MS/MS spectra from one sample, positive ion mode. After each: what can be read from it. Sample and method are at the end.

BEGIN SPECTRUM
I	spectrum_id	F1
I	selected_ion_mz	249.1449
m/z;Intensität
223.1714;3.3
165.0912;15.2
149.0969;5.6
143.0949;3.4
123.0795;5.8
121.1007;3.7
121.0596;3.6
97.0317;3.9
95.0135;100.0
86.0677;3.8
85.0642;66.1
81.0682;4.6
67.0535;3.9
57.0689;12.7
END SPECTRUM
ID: Tentative composition C15H21O3+. The call may need more than this one scan. Estimated probability 0.66. RT = 14.1 min.
Ranked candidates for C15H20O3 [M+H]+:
- Terrecyclic Acid, C=C1C(=O)CC2C3CCC(C(=O)O)C12CC3(C)C: 7%
- CC1=C2CC3OC3(C)C2CC2C(C1)OC(=O)C2C: 5%
- none of these: 88%

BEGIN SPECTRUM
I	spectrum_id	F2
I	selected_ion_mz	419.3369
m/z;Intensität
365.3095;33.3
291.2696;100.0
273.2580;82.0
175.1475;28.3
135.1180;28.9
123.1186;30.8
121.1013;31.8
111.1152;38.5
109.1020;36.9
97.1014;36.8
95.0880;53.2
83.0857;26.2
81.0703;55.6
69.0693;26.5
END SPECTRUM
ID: Formula candidates: C23H47O6+ (score 0.41, explains 94%). Precursor loses 3 H2O to 365.3095. Low-mass fragments fit 135.1180 C10H15+, 123.1186 C9H15+, 111.1152 C8H15+, 109.1020 C8H13+, 97.1014 C7H13+. RT = 13.7 min

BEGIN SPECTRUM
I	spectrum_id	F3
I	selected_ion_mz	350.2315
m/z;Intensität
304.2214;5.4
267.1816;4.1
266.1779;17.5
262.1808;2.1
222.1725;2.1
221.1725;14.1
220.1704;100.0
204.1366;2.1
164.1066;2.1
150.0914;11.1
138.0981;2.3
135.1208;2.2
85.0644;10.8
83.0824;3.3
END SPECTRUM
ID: Tentative composition C20H32NO4+. Estimated probability 0.75. RT = 13.6 min

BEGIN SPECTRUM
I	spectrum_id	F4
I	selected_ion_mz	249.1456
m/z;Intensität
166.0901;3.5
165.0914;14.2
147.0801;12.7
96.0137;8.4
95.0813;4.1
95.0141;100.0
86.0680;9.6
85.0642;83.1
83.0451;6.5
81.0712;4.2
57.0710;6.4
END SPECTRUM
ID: Formula candidates: C15H21O3+ (score 0.57, explains 71%). Low-mass fragments fit 57.0710 C4H9+. RT = 13.4 min

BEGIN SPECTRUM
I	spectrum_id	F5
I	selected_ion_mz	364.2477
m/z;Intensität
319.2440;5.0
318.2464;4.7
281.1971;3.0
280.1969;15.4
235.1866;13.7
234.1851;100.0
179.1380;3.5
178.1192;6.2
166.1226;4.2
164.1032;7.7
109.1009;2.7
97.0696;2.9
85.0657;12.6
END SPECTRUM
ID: Tentative composition C21H34NO4+. Estimated probability 0.59. RT = 13.9 min

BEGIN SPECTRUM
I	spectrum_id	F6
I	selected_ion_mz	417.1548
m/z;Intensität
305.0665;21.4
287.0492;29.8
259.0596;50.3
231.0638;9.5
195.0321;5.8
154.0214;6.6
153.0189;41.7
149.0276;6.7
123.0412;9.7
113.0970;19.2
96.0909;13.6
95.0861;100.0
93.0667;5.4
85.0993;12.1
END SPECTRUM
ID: Formula candidates: C21H26N2O5P+ (score 0.13, explains 86%). RT = 13.5 min

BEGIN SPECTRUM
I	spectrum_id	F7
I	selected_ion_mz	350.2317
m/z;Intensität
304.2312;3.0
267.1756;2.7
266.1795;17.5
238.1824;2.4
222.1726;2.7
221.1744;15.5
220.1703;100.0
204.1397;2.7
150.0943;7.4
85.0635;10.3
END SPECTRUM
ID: Tentative composition C20H32NO4+. Estimated probability 0.75. RT = 13.6 min

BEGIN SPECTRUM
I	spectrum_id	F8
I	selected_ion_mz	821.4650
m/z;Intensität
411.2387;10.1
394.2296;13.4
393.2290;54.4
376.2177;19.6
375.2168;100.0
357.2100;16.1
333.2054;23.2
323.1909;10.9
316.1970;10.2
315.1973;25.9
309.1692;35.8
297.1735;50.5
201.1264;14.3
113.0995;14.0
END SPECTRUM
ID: Tentative composition C44H69O14+. Estimated probability 0.84. RT = 13.3 min

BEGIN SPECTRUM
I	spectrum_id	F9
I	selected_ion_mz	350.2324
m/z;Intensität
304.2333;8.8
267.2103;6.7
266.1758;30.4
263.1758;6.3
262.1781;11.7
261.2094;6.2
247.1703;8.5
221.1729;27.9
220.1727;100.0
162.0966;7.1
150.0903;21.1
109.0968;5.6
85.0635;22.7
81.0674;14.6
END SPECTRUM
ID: Tentative composition C20H32NO4+. Estimated probability 0.75. RT = 13.5 min

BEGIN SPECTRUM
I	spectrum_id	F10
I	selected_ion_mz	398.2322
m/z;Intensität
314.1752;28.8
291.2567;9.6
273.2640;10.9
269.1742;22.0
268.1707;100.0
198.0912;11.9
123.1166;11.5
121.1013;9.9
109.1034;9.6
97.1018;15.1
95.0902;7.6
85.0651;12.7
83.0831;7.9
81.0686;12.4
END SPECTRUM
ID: Formula candidates: C24H32NO4+ (score 0.31, explains 68%). Low-mass fragments fit 97.1018 C7H13+. RT = 13.9 min

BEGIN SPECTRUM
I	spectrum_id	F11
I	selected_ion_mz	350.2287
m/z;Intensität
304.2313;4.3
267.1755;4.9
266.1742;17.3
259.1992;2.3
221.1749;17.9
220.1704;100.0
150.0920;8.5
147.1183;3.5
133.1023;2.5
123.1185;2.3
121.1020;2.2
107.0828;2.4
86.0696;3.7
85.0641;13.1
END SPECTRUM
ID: Tentative composition C20H32NO4+. Estimated probability 0.75. RT = 13.6 min

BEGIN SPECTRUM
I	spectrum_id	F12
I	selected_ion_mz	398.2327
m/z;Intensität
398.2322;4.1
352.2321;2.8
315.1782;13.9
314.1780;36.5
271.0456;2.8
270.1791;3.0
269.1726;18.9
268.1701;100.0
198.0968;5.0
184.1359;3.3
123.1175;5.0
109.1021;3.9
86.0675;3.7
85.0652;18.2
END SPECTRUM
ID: Formula candidates: C21H36NO4S+ (score 0.57, explains 79%). Top candidate: [M+H]+ of C21H35NO4S. RT = 14.0 min

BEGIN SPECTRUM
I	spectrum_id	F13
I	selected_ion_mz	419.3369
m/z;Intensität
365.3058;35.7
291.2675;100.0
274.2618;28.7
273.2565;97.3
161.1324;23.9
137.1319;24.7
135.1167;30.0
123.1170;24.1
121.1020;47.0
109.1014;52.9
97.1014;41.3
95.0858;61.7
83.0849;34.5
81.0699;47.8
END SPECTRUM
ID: Formula candidates: C23H47O6+ (score 0.34, explains 92%); C24H43N4O2+ (score 0.16, explains 96%). Precursor loses 3 H2O to 365.3058. Low-mass fragments fit 121.1020 C9H13+, 97.1014 C7H13+, 83.0849 C6H11+. RT = 13.8 min

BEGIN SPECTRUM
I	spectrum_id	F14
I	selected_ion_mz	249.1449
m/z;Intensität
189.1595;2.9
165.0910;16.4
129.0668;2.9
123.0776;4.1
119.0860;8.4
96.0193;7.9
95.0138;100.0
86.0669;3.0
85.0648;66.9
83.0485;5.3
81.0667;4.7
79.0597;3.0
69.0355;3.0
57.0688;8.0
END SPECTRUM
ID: Formula candidates: C15H21O3+ (score 0.41, explains 64%); C13H22NaO3+ (score 0.08, explains 75%). Low-mass fragments fit 57.0688 C4H9+. RT = 14.1 min

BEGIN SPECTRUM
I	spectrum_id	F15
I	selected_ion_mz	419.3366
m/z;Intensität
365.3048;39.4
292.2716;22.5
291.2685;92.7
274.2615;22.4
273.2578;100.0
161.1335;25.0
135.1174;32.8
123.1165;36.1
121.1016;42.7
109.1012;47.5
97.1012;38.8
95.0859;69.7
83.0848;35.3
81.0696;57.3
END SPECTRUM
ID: Formula candidates: C23H47O6+ (score 0.40, explains 92%). Precursor loses 3 H2O to 365.3048. Low-mass fragments fit 97.1012 C7H13+, 83.0848 C6H11+. RT = 13.8 min

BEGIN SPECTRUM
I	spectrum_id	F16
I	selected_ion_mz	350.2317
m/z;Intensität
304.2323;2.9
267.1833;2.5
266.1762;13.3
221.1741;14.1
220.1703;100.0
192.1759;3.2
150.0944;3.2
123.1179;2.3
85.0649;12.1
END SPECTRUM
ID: Tentative composition C20H32NO4+. Estimated probability 0.75. RT = 13.6 min

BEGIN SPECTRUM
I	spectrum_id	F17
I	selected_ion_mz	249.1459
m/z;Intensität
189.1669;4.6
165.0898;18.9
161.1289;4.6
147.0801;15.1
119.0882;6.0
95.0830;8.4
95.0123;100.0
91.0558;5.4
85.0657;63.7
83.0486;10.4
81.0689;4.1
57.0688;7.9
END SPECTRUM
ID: Formula candidates: C15H21O3+ (score 0.62, explains 79%). Low-mass fragments fit 57.0688 C4H9+. RT = 14.1 min

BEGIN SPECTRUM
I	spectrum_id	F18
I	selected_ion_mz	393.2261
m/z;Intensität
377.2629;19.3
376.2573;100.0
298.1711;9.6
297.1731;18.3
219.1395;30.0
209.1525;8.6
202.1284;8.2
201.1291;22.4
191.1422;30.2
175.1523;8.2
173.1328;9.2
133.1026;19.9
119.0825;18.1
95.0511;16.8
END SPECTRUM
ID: The ion is C22H33O6+. May be an in-source fragment. Estimated probability 0.99. RT = 13.2 min

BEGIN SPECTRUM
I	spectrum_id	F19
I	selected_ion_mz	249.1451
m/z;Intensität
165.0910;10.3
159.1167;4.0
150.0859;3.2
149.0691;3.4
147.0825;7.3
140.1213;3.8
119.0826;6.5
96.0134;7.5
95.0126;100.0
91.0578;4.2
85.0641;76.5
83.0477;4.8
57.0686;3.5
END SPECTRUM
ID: Formula candidates: C15H21O3+ (score 0.41, explains 75%). RT = 13.3 min

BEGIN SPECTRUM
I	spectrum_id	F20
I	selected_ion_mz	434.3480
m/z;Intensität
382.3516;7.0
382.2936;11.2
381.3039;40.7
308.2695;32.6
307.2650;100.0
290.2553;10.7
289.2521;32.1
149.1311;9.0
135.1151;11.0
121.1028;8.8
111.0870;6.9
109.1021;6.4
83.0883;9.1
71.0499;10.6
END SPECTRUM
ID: Tentative composition C23H48NO6+. This ion alone may not settle the call. Estimated probability 0.53. RT = 14.4 min

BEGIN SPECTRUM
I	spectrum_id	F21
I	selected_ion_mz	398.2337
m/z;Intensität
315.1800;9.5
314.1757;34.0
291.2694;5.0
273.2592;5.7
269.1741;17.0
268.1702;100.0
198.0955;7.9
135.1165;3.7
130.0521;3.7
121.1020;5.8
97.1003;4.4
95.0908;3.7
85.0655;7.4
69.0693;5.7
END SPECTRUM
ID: Formula candidates: C21H36NO4S+ (score 0.65, explains 80%). Top candidate: [M+H]+ of C21H35NO4S. Low-mass fragments fit 121.1020 C9H13+, 69.0693 C5H9+. RT = 13.9 min

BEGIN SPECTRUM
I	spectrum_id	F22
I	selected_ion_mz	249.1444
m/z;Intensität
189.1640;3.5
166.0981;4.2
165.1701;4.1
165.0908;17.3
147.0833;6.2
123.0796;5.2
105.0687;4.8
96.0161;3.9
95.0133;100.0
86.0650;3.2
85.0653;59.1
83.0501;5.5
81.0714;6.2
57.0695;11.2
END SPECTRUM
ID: Formula candidates: C15H21O3+ (score 0.29, explains 77%); C10H21N2O5+ (score 0.12, explains 73%). Low-mass fragments fit 81.0714 C6H9+, 57.0695 C4H9+. RT = 14.1 min

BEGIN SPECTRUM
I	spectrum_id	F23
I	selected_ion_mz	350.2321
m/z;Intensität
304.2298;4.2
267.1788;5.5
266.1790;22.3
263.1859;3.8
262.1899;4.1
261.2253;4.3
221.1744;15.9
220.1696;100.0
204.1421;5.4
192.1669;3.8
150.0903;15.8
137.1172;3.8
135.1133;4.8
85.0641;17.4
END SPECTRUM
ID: Formula candidates: C17H36NO4S+ (score 0.28, explains 67%). RT = 13.5 min

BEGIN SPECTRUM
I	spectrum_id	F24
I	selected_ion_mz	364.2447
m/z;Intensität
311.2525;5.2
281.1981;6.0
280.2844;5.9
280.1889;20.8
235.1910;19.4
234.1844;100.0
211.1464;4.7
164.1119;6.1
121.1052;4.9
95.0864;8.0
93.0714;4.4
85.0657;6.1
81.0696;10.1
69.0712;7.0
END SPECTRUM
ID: Tentative composition C21H34NO4+. Estimated probability 0.59. RT = 13.9 min

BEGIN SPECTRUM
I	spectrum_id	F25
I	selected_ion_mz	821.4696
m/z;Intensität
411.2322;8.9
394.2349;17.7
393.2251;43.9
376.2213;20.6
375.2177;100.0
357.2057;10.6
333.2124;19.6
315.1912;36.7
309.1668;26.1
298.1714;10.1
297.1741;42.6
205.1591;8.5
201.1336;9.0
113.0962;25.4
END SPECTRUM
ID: Tentative composition C44H69O14+. Estimated probability 0.84. RT = 13.3 min

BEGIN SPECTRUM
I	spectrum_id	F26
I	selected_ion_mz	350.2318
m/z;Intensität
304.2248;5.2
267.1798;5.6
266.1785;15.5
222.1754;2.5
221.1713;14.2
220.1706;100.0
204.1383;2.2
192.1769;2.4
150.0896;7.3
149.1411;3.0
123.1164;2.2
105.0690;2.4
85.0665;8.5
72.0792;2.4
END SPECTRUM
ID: Tentative composition C20H32NO4+. Estimated probability 0.75. RT = 13.6 min

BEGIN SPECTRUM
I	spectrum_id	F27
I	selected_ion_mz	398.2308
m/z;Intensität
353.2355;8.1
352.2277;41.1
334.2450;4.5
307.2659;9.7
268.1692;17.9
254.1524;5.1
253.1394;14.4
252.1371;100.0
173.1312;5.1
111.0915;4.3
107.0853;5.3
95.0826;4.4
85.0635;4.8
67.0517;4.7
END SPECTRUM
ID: Tentative composition C24H32NO4+. Estimated probability 0.76. RT = 14.2 min

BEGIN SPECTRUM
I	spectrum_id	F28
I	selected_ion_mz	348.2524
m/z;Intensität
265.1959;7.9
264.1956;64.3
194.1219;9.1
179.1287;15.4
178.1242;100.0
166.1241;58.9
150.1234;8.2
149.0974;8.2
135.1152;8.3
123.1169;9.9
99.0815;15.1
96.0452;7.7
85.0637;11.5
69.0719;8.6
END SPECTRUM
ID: Formula candidates: C21H34NO3+ (score 0.76, explains 66%). Top candidate: [M+H]+ of C21H33NO3. Low-mass fragments fit 69.0719 C5H9+. RT = 14.0 min

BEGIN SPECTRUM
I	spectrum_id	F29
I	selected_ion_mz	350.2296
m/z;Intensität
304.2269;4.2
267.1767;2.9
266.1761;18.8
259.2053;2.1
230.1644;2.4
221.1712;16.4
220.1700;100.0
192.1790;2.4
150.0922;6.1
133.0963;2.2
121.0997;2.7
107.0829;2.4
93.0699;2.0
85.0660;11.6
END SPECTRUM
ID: Tentative composition C20H32NO4+. Estimated probability 0.75. RT = 13.6 min

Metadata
Species: Myoporum bateae
MS platform: micrOTOF-Q II
Preparation in this study: Leaf material extracted (weight normalised), 50% acetonitrile extract, LC-MS/MS on micrOTOF-Q II, used for feature-based molecular networking.
Setting: southeastern temperate
Phylogenetic clade: ag
Material: leaf extract
Project: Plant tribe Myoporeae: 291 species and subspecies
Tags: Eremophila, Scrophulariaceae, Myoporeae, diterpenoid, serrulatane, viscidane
